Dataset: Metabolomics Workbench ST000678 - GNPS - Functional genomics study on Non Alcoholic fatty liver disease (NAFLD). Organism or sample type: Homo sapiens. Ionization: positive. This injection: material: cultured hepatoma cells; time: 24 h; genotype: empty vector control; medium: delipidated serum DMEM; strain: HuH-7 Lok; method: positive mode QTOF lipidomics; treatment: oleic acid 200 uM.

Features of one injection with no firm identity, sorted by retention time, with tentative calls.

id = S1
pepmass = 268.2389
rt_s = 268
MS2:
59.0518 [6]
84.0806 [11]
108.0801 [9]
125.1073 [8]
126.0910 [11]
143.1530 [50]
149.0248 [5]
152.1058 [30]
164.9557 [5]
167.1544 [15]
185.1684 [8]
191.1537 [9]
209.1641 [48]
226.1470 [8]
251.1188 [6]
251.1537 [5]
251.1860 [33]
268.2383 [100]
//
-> Mass differences fit C3H9N to 209.1641. Low-mass fragments fit 167.1544 C10H19N2+, 143.1530 C8H19N2+, 126.0910 C7H12NO+, 125.1073 C7H13N2+, 108.0801 C7H10N+, 84.0806 C5H10N+.

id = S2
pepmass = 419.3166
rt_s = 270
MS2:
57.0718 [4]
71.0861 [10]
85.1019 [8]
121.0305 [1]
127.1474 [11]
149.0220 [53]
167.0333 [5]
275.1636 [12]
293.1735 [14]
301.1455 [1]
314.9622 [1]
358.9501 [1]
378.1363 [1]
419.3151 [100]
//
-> Likely Diisononyl phthalate, CC(C)CCCCCCOC(=O)c1ccccc1C(=O)OCCCCCCC(C)C or a close isomer (C26H42O4, [M+H]+).
Peak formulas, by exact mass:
- 419.3151 precursor
- 293.1735 C17H25O4+ (loss of C9H18)
- 275.1636 C17H23O3+ (loss of C9H20O)
- 167.0333 C8H7O4+
- 149.0220 C8H5O3+
- 127.1474 C9H19+
- 71.0861 C5H11+
Possible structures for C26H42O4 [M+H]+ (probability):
- 0.76 Diisononyl phthalate, CC(C)CCCCCCOC(=O)c1ccccc1C(=O)OCCCCCCC(C)C
- 0.08 Bis(3,5,5-trimethylhexyl) phthalate, CC(CCOC(=O)c1ccccc1C(=O)OCCC(C)CC(C)(C)C)CC(C)(C)C
- 0.16 something else

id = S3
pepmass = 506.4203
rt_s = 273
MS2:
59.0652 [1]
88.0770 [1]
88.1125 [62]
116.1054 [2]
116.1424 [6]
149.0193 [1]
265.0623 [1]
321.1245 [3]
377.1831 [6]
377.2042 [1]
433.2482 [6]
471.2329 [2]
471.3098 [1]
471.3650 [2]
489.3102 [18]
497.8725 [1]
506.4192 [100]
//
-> Candidate ion formulas, none certain: C31H56NO4+, score 0.36. Low-mass fragments fit 116.1424 C7H18N+, 88.1125 C5H14N+.

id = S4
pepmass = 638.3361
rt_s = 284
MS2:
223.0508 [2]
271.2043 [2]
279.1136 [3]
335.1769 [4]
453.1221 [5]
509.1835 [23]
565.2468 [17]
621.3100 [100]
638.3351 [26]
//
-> Ion formula probably C33H54NO7P2+.
Peak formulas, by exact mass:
- 638.3351 precursor
- 621.3100 C33H51O7P2+ (loss of NH3)
- 565.2468 C29H43O7P2+ (loss of C4H11N)
- 509.1835 C25H35O7P2+ (loss of C8H19N)
- 453.1221 C21H27O7P2+ (loss of C12H27N)
Possible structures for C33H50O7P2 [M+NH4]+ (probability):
- 0.39 CC(C)(C)c1ccc(OP2OCC3(CO2)COP(=O)(Oc2ccc(C(C)(C)C)cc2C(C)(C)C)OC3)c(C(C)(C)C)c1
- 0.61 something else

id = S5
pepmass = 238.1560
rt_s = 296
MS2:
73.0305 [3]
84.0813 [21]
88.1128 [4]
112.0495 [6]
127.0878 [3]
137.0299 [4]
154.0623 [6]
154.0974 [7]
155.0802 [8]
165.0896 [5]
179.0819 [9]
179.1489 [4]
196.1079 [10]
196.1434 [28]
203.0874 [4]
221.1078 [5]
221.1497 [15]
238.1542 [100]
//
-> Mass differences fit C2H2O to 196.1434, C3H6 to 196.1079, C3H9N to 179.0819.

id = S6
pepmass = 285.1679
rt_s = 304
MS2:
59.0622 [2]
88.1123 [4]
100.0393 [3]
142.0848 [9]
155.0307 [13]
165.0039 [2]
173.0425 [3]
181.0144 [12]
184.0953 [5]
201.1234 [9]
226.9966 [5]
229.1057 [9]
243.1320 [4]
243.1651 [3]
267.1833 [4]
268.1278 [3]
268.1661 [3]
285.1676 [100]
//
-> Low-mass fragments fit 88.1123 C5H14N+.

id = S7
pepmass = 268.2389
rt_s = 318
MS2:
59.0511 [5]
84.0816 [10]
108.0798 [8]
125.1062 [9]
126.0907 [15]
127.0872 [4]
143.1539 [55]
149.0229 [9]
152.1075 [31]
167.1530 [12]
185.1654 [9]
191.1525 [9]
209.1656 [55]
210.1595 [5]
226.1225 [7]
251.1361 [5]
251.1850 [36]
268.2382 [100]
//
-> Low-mass fragments fit 167.1530 C10H19N2+, 143.1539 C8H19N2+, 126.0907 C7H12NO+, 125.1062 C7H13N2+, 108.0798 C7H10N+.

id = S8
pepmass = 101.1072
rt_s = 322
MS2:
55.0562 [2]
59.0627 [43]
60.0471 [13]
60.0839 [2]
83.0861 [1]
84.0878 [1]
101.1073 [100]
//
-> Ion C5H13N2+, likely [M+H]+ of C5H12N2; structure open.

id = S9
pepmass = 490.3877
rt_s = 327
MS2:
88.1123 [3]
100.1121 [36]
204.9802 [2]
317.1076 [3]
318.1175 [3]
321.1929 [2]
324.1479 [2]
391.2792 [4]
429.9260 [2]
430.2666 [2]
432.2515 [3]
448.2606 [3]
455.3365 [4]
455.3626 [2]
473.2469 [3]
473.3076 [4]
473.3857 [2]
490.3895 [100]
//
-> Candidate ion formulas, none certain: C30H52NO4+, score 0.17. Low-mass fragments fit 100.1121 C6H14N+, 88.1123 C5H14N+.

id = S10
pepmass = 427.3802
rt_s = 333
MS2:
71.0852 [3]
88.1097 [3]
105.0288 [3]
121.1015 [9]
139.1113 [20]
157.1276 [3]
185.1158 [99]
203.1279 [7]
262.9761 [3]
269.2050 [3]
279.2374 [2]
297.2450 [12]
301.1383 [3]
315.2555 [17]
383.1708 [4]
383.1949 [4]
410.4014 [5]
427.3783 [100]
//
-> Ion C26H51O4+, likely [M+H]+ of C26H50O4; structure open. Class: Fatty Acyls. This scan alone may not settle the call.
Peak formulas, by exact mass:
- 427.3783 precursor
- 203.1279 C10H19O4+
- 185.1158 C10H17O3+
- 139.1113 C9H15O+
- 121.1015 C9H13+
Possible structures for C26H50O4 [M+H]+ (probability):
- 0.29 Dioctyl sebacate, CCCCCCCCOC(=O)CCCCCCCCC(=O)OCCCCCCCC
- 0.07 bis(6-methylheptyl) decanedioate, CC(C)CCCCCOC(=O)CCCCCCCCC(=O)OCCCCCC(C)C
- 0.06 bis (2ethylhexyl) sebacate, CCCCC(CC)COC(=O)CCCCCCCCC(=O)OCC(CC)CCCC
- 0.58 something else

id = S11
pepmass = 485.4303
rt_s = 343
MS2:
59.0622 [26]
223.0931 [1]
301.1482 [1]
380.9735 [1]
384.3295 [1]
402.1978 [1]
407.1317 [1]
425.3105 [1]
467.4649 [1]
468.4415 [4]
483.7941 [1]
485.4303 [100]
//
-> Ion formula probably C28H57N2O4+. Another ion of the same compound would help confirm this.

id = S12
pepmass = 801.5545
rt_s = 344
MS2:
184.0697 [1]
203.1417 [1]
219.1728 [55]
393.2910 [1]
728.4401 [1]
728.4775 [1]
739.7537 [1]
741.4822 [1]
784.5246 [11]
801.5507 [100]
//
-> [M+NH4]+ of C48H69N3O6; best candidate, uncertain: Irganox 3114, CC(C)(C)c1cc(Cn2c(=O)n(Cc3cc(C(C)(C)C)c(O)c(C(C)(C)C)c3)c(=O)n(Cc3cc(C(C)(C)C)c(O)c(C(C)(C)C)c3)c2=O)cc(C(C)(C)C)c1O. Class: Benzene and substituted derivatives.
Peak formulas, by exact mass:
- 801.5507 precursor
- 784.5246 C48H70N3O6+ (loss of NH3)
- 219.1728 C15H23O+
Possible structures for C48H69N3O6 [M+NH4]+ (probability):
- 0.64 Irganox 3114, CC(C)(C)c1cc(Cn2c(=O)n(Cc3cc(C(C)(C)C)c(O)c(C(C)(C)C)c3)c(=O)n(Cc3cc(C(C)(C)C)c(O)c(C(C)(C)C)c3)c2=O)cc(C(C)(C)C)c1O
- 0.36 something else

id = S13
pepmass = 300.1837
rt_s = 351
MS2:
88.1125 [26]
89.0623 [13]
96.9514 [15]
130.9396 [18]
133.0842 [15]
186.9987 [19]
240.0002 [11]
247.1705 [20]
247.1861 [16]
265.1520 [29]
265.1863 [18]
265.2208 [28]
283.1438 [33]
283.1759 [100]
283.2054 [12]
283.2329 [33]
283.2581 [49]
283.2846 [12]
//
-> Low-mass fragments fit 88.1125 C5H14N+.

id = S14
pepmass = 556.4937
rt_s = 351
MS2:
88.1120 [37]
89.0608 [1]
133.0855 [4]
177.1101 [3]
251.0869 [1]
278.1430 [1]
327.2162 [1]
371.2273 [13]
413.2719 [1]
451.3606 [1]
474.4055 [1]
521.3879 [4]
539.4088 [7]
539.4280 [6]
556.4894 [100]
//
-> Ion formula probably C33H66NO5+. This spectrum alone may not be enough to confirm it.

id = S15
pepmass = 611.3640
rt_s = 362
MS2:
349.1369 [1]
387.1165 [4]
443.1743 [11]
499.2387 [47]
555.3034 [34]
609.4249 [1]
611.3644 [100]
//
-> Ion formula probably C40H52O3P+.
Peak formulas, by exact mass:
- 611.3644 precursor
- 499.2387 C32H36O3P+ (loss of C8H16)
- 443.1743 C28H28O3P+ (loss of C12H24)
Possible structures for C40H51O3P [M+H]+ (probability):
- 0.10 CC(C)(C)c1ccc(OP(Oc2ccc(-c3ccccc3)cc2)Oc2ccc(C(C)(C)C)cc2C(C)(C)C)c(C(C)(C)C)c1 (in silico)
- 0.90 something else

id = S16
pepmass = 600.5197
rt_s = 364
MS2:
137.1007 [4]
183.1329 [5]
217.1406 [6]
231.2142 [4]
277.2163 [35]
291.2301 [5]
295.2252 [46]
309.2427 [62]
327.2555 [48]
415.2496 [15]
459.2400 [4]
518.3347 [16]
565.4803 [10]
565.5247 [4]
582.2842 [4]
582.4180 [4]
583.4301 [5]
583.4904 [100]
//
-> Ion formula probably C35H70NO6+.
Peak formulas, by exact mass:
- 583.4904 C35H67O6+ (loss of NH3)
- 565.4803 C35H65O5+ (loss of H2O + NH3)
- 327.2555 C22H33NO+•
- 309.2427 C19H33O3+
- 295.2252 C18H31O3+
- 291.2301 C19H31O2+
- 277.2163 C18H29O2+

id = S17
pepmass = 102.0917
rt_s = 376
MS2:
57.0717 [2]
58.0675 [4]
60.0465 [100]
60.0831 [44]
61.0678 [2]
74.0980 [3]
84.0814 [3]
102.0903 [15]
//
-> Ion formula probably C5H12NO+.

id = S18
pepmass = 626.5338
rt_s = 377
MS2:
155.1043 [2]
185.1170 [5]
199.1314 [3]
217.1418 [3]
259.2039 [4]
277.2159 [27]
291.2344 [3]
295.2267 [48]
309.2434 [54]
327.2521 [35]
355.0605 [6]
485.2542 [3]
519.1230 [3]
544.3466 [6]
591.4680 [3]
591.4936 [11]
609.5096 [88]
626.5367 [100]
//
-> Ion formula probably C37H72NO6+. This scan alone may not settle the call.
Peak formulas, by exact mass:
- 626.5367 precursor
- 591.4936 C37H67O5+ (loss of H2O + NH3)
- 327.2521 C19H35O4+
- 309.2434 C22H31N+•
- 295.2267 C18H31O3+
- 277.2159 C18H29O2+
- 259.2039 C18H27O+
- 185.1170 C10H17O3+

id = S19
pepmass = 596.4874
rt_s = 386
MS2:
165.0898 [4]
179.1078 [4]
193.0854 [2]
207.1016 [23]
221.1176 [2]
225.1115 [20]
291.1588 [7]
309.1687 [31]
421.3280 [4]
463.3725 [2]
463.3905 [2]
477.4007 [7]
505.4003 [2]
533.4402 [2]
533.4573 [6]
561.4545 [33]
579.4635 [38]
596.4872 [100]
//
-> Ion formula probably C35H66NO6+.
Peak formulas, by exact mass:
- 596.4872 precursor
- 463.3905 C33H51O+ (loss of C2H15NO5)
- 421.3280 C26H45O4+ (loss of C9H21NO2)
- 309.1687 C17H25O5+
- 291.1588 C17H23O4+
- 225.1115 C12H17O4+
- 207.1016 C12H15O3+
- 193.0854 C11H13O3+
- 165.0898 C10H13O2+

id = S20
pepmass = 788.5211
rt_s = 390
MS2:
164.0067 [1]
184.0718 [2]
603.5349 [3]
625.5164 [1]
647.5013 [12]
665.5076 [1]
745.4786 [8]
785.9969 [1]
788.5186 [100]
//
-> Ion formula probably C43H76NNaO8P+.
Peak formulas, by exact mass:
- 788.5186 precursor
- 745.4786 C41H71NaO8P+ (loss of C2H5N)
- 164.0067 C2H8NNaO4P+

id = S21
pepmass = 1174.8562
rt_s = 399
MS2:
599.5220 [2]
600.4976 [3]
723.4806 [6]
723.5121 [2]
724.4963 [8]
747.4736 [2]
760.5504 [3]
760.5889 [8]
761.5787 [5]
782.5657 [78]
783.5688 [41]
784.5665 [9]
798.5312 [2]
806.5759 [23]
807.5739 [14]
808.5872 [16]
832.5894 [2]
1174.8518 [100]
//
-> Ion formula probably C61H112N11O11+.
Possible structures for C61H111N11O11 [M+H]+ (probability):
- 0.21 CCCCCCC1C(=O)NC(CC)C(=O)N(C)CC(=O)N(C)C(CC(C)C)C(=O)NC(C(C)C)C(=O)N(C)C(CC(C)C)C(=O)NC(C)C(=O)NC(C)C(=O)N(C)C(CC(C)C)C(=O)N(C)C(CC(C)C)C(=O)N(C)C(C(C)C)C(=O)N1C
- 0.08 CCCC1NC(=O)C(CC(C)C)N(C)C(=O)C(CC(C)C)N(C)C(=O)C(CC(C)C)N(C)C(=O)C(CC(C)C)N(C)C(=O)C(C)NC(=O)C(C)NC(=O)C(CC(C)C)N(C)C(=O)C(C(C)C)NC(=O)C(CC(C)C)N(C)C(=O)CN(C)C1=O
- 0.71 something else

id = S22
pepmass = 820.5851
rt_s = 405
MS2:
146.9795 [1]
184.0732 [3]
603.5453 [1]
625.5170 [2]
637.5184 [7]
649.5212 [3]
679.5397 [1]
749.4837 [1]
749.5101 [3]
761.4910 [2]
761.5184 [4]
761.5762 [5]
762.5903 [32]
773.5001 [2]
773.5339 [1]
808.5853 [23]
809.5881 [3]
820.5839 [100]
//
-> Ion formula probably C47H83NO8P+.
Peak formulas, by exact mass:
- 820.5839 precursor
- 762.5903 C46H83O6P+•
- 749.5101 C43H74O8P+ (loss of C4H9N)
- 679.5397 C41H76O5P+ (loss of C6H7NO3)
- 637.5184 C42H69O4+ (loss of C5H14NO4P)
- 184.0732 C5H15NO4P+

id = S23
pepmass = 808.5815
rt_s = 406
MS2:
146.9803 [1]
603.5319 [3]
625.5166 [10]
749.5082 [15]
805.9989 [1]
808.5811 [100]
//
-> Ion formula probably C44H84NNaO8P+.
Peak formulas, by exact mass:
- 808.5811 precursor
- 749.5082 C41H75NaO8P+ (loss of C3H9N)
- 146.9803 C2H5NaO4P+

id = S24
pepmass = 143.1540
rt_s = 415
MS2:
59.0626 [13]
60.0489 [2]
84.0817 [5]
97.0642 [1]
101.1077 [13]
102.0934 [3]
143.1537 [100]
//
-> Ion C8H19N2+, likely [M+H]+ of C8H18N2; structure open.

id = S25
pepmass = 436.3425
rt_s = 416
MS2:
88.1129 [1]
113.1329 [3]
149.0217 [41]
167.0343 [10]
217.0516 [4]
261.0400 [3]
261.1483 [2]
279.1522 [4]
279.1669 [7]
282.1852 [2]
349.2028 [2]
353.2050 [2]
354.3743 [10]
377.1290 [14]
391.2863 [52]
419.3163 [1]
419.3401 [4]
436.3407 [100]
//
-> Ion formula probably C26H46NO4+. This spectrum alone may not be enough to confirm it.
